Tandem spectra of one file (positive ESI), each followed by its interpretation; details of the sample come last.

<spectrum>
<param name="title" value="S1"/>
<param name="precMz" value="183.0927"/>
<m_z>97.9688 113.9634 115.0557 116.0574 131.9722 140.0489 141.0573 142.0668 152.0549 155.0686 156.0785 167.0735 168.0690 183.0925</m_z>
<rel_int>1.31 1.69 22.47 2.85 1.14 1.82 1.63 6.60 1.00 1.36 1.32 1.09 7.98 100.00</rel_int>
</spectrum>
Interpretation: Likely formula C12H10N2 ([M+H]+, ion C12H11N2+). A better scan would help confirm this. Eluted at 202 s.
Structure candidates for C12H10N2 [M+H]+, most likely first: Harman, Cc1nccc2c1[nH]c1ccccc12: 0.24 | Marinoquinoline A, Cc1nc2ccccc2c2cc[nH]c12: 0.05 | other: 0.71

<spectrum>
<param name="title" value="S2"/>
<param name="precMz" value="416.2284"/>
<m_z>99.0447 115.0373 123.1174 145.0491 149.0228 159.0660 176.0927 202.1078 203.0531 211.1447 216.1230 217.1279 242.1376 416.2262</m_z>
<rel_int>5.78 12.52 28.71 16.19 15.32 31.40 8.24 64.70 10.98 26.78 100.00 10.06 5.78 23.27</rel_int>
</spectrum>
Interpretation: The ion is C20H34NO8+. A better scan would help confirm this. Eluted at 202 s.

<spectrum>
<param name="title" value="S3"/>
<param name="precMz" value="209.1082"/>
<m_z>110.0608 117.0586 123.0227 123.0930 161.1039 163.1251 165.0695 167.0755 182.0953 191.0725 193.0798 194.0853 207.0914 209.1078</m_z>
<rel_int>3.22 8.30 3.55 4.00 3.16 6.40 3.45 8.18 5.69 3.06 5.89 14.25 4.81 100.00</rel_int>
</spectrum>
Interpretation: Likely formula C14H12N2 ([M+H]+, ion C14H13N2+). Eluted at 217 s.

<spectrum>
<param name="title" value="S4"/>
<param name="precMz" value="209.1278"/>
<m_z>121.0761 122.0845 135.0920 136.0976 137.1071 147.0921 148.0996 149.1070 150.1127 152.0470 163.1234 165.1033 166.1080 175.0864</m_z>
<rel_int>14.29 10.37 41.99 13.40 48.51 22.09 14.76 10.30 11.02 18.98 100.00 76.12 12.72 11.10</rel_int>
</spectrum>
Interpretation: Losses from the precursor: CH2O2 to 163.1234, C2H4O2 to 149.1070. By mass alone: 165.1033 C9H13N2O+, 163.1234 C10H15N2+, 147.0921 C9H11N2+, 135.0920 C8H11N2+. Eluted at 227 s.

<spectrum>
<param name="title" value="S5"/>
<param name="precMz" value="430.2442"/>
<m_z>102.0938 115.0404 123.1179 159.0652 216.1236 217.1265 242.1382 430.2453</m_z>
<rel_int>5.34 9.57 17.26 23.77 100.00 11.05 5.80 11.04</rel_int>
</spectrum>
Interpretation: By mass alone: 123.1179 C9H15+, 115.0404 C5H7O3+. Eluted at 232 s.

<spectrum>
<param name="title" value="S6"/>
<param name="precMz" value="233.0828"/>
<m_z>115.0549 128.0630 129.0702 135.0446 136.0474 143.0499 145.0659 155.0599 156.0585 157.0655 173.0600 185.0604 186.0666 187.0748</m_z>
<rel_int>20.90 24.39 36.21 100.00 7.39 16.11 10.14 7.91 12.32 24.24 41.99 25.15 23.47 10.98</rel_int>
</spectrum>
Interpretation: By mass alone: 129.0702 C10H9+, 115.0549 C9H7+. Eluted at 235 s.

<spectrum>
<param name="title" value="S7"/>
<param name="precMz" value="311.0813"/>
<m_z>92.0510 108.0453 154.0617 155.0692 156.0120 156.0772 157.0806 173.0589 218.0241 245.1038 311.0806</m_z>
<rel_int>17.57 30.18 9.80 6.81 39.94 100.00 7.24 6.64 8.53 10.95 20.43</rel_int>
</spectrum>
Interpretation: Fragment formulas: 245.1038 C12H13N4O2+, 156.0772 C6H10N3O2+, 156.0120 C6H6NO2S+, 154.0617 C6H8N3O2+, 108.0453 C6H6NO+, 92.0510 C6H6N+. Likely Sulfadimethoxine, COc1cc(NS(=O)(=O)c2ccc(N)cc2)nc(OC)n1 (C12H14N4O4S, [M+H]+). Class: Benzene and substituted derivatives. Eluted at 260 s.
Structure candidates for C12H14N4O4S [M+H]+, most likely first: Sulfadimethoxine, COc1cc(NS(=O)(=O)c2ccc(N)cc2)nc(OC)n1: 0.79 | sulphamoprine, COc1cc(OC)nc(NS(=O)(=O)c2ccc(N)cc2)n1: 0.09 | Sulfadoxine, COc1ncnc(NS(=O)(=O)c2ccc(N)cc2)c1OC: 0.05 | other: 0.07

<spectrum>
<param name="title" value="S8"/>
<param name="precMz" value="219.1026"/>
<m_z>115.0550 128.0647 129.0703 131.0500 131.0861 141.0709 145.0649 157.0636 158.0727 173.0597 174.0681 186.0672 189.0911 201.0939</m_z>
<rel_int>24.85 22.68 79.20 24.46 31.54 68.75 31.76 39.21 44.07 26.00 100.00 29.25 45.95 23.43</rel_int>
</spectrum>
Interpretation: Losses from the precursor: H2O to 201.0939. Ion formula probably C13H15O3+. A better scan would help confirm this. Eluted at 266 s.
Structure candidates for C13H16O4 [M+H-H2O]+, most likely first: COc1cc(C2OCC3COCC32)ccc1O: 0.19 | COc1ccc(C2OCC3COCC32)cc1O: 0.07 | COc1cc(C23COCC2COC3)ccc1O: 0.03 | other: 0.71

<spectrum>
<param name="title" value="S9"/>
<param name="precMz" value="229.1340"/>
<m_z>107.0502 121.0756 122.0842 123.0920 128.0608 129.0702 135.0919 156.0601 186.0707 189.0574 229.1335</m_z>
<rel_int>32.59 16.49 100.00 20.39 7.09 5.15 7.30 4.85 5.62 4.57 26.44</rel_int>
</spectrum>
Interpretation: Likely formula C14H16N2O ([M+H]+, ion C14H17N2O+). This spectrum alone may not be enough to confirm it. Eluted at 270 s.

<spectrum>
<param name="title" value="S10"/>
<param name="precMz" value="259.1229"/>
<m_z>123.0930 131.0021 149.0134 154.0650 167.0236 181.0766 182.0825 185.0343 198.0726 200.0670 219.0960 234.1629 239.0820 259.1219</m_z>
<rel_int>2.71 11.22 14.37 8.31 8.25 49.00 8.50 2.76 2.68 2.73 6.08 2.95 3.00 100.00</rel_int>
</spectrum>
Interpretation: Losses from the precursor: C6H6 to 181.0766. By mass alone: 123.0930 C7H11N2+. Eluted at 270 s.

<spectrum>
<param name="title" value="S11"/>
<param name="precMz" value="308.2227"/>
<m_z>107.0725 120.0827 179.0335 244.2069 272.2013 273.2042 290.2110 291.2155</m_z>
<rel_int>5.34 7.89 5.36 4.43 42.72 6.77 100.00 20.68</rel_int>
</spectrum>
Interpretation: Ion formula probably C18H30NO3+. This ion alone may not settle the call. Eluted at 270 s.

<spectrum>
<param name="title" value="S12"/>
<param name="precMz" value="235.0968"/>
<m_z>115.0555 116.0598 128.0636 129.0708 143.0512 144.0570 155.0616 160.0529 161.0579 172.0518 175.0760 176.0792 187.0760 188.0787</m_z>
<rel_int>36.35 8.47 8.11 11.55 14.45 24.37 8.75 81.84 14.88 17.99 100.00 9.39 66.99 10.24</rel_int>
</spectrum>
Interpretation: Losses from the precursor: C2H4O2 to 175.0760. Ion formula probably C13H15O4+. This spectrum alone may not be enough to confirm it. Eluted at 282 s.

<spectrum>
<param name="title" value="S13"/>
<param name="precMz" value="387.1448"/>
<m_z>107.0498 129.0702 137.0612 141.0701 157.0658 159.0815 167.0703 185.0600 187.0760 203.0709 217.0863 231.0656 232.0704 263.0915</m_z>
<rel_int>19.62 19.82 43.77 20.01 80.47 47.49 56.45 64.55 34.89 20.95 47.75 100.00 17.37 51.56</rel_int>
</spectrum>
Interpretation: Likely formula C21H22O7 ([M+H]+, ion C21H23O7+). Eluted at 285 s.

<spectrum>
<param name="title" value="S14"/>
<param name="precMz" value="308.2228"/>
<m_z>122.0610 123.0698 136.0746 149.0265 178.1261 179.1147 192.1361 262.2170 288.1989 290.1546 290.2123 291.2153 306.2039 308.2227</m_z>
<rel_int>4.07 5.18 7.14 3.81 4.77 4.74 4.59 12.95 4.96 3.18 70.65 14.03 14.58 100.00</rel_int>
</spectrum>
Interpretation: Likely formula C18H29NO3 ([M+H]+, ion C18H30NO3+). A better scan would help confirm this. Eluted at 285 s.
Structure candidates for C18H29NO3 [M+H]+, most likely first: CCCCCc1nc(CCCCCCCC(=O)O)ccc1O (in silico): 0.06 | 1-hydroxy-12-(5-hydroxy-6-methylpyridin-2-yl)dodecan-6-one, Cc1nc(CCCCCCC(=O)CCCCCO)ccc1O: 0.04 | other: 0.90

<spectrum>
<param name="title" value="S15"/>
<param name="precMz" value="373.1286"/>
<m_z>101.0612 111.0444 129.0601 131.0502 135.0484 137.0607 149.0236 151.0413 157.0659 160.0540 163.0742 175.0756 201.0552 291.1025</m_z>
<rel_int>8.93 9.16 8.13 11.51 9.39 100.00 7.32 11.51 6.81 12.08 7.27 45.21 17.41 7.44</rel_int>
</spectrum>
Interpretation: Likely formula C20H20O7 ([M+H]+, ion C20H21O7+). Eluted at 293 s.

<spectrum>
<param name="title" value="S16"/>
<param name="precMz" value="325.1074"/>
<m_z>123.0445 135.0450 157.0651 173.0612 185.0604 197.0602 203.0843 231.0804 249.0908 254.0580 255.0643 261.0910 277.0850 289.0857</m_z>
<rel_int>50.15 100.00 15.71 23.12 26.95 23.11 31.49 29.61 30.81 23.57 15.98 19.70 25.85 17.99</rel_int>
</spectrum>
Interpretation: Unassigned. Eluted at 298 s.

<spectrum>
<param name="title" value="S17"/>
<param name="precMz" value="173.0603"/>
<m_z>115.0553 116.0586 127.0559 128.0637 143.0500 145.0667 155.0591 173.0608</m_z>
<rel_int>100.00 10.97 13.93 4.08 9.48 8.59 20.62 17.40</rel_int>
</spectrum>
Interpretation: Losses from the precursor: CH2O2 to 127.0559. Ion formula probably C11H9O2+. May be an in-source fragment. Eluted at 299 s.

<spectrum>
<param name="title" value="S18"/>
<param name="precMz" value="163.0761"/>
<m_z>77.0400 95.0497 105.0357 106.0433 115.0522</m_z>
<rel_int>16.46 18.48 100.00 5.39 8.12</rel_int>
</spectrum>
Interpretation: Ion formula probably C10H11O2+. A better scan would help confirm this. Much of the strong signal is not assigned to this ion. Eluted at 301 s.

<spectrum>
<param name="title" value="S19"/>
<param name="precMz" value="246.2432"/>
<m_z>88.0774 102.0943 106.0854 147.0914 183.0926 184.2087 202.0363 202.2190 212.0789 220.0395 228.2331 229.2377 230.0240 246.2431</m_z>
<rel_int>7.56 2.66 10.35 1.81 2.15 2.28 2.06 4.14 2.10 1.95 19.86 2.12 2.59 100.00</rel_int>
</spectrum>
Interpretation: Losses from the precursor: H2O to 228.2331. The ion is C14H32NO2+. A better scan would help confirm this. Eluted at 303 s.

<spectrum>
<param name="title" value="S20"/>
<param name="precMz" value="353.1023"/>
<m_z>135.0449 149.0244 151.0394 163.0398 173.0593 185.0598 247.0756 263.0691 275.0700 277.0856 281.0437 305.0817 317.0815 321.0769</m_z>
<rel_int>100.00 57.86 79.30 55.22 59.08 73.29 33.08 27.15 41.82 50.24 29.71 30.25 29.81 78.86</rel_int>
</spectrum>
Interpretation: Losses from the precursor: CH4O to 321.0769. Likely formula C20H16O6 ([M+H]+, ion C20H17O6+). Eluted at 306 s.

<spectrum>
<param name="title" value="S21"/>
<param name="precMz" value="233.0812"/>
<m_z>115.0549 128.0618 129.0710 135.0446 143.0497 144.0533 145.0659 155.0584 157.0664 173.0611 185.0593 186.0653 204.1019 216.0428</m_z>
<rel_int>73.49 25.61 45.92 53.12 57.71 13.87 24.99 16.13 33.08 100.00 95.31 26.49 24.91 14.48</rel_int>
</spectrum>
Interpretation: Losses from the precursor: C2H4O2 to 173.0611. Likely formula C13H12O4 ([M+H]+, ion C13H13O4+). Class: Benzodioxoles. Eluted at 310 s.
Structure candidates, most likely first: Samin, OC1OCC2C(c3ccc4c(c3)OCO4)OCC12 as [M+H-H2O]+: 0.08 | O=C1CC(C=Cc2ccc3c(c2)OCO3)CO1 as [M+H]+ (in silico): 0.04 | 5-(1,3-benzodioxol-5-yl)-3-methylpenta-2,4-dienoic acid, CC(C=Cc1ccc2c(c1)OCO2)=CC(=O)O as [M+H]+: 0.04 | other: 0.84

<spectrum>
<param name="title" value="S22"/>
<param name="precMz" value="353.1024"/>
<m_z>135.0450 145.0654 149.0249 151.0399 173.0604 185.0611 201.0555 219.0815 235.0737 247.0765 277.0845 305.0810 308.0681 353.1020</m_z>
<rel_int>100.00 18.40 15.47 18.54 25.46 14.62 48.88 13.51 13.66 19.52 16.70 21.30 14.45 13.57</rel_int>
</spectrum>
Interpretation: Main product ions: 201.0555 C12H9O3+, 173.0604 C11H9O2+, 135.0450 C8H7O2+. Likely formula C20H16O6 ([M+H]+, ion C20H17O6+). Eluted at 314 s.
Structure candidates, most likely first: c1cc2c(cc1C1OCC3=C1COC3c1ccc3c(c1)OCO3)OCO2 as [M+H]+: 0.16 | Savinin, O=C1OCC(Cc2ccc3c(c2)OCO3)C1=Cc1ccc2c(c1)OCO2 as [M+H]+: 0.14 | Episesaminol, Oc1cc2c(cc1C1OCC3C(c4ccc5c(c4)OCO5)OCC13)OCO2 as [M+H-H2O]+: 0.09 | 4-Hydroxysesamin, OC1OC(c2ccc3c(c2)OCO3)C2COC(c3ccc4c(c3)OCO4)C12 as [M+H-H2O]+: 0.06 | 1,6-bis(1,3-benzodioxol-5-yl)hex-3-ene-2,5-dione, O=C(C=CC(=O)Cc1ccc2c(c1)OCO2)Cc1ccc2c(c1)OCO2 as [M+H]+: 0.04 | other: 0.51

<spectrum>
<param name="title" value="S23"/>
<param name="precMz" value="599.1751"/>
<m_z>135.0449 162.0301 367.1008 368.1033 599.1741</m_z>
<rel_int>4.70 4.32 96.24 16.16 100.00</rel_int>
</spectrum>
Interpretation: Likely formula C28H32O13 ([M+Na]+, ion C28H32NaO13+). Eluted at 316 s.

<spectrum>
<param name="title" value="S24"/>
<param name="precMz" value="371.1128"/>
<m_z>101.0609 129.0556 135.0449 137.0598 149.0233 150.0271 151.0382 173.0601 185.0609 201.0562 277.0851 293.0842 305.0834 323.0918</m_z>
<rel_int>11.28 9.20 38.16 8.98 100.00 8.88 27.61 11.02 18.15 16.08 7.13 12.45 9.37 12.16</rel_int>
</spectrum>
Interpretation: The ion is C20H19O7+. This ion alone may not settle the call. Eluted at 323 s.

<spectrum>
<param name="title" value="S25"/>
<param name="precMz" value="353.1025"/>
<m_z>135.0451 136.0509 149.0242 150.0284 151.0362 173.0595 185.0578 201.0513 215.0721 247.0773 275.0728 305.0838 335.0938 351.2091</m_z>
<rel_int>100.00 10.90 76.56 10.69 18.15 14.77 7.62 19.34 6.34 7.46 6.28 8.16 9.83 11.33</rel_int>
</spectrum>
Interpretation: Likely formula C20H16O6 ([M+H]+, ion C20H17O6+). Eluted at 326 s.

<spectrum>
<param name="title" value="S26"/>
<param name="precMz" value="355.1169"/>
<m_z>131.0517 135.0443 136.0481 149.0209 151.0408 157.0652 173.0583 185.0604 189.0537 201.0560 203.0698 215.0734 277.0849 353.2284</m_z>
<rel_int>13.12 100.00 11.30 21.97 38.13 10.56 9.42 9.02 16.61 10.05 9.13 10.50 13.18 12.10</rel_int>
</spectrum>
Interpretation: Tentatively Sesamin, c1cc2c(cc1C1OCC3C(c4ccc5c(c4)OCO5)OCC13)OCO2 (C20H18O6, [M+H]+). A better scan would help confirm this. Eluted at 327 s.
Structure candidates for C20H18O6 [M+H]+, most likely first: Sesamin, c1cc2c(cc1C1OCC3C(c4ccc5c(c4)OCO5)OCC13)OCO2: 0.51 | c1cc2c(c(C3OCC4C(c5ccc6c(c5)OCO6)OCC34)c1)OCO2: 0.06 | OC1OCC2Cc3cc4c(cc3C(c3ccc5c(c3)OCO5)C21)OCO4: 0.05 | other: 0.38

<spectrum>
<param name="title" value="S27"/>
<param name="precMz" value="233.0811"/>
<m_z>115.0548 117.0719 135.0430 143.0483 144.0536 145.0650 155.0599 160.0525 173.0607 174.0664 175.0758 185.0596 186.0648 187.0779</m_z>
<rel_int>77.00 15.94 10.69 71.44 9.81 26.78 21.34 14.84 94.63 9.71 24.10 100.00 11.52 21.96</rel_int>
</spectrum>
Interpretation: Losses from the precursor: C2H4O2 to 173.0607. Ion formula probably C13H13O4+. This spectrum alone may not be enough to confirm it. Eluted at 329 s.

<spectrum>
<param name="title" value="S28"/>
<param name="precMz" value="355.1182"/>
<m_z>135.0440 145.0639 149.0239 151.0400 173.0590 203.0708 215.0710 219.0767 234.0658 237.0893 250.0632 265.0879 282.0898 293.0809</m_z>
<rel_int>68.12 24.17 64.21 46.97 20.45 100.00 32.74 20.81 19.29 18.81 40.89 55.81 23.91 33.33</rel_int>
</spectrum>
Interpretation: Tentatively Sesamin, c1cc2c(cc1C1OCC3C(c4ccc5c(c4)OCO5)OCC13)OCO2 (C20H18O6, [M+H]+). Eluted at 335 s.
Structure candidates for C20H18O6 [M+H]+, most likely first: Sesamin, c1cc2c(cc1C1OCC3C(c4ccc5c(c4)OCO5)OCC13)OCO2: 0.56 | c1cc2c(c(C3OCC4C(c5ccc6c(c5)OCO6)OCC34)c1)OCO2: 0.08 | OC1OCC2Cc3cc4c(cc3C(c3ccc5c(c3)OCO5)C21)OCO4: 0.06 | other: 0.30

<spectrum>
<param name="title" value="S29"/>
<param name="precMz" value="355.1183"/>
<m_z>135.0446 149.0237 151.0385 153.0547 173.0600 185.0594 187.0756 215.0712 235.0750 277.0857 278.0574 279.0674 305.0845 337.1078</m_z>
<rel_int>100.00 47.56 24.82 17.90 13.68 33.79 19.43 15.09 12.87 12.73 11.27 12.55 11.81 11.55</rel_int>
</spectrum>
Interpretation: Tentatively Sesamin, c1cc2c(cc1C1OCC3C(c4ccc5c(c4)OCO5)OCC13)OCO2 (C20H18O6, [M+H]+). Eluted at 343 s.
Structure candidates for C20H18O6 [M+H]+, most likely first: Sesamin, c1cc2c(cc1C1OCC3C(c4ccc5c(c4)OCO5)OCC13)OCO2: 0.54 | c1cc2c(c(C3OCC4C(c5ccc6c(c5)OCO6)OCC34)c1)OCO2: 0.03 | other: 0.43

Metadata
Source given for the study: food metagenome
MS platform: maXis
Material: food
Extract: ethanol-water
Method: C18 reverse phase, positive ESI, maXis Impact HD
Dataset: GFOP - Food - Plate1-26;28
Keywords: Food, Global FoodOmics, GFOP, Beverage
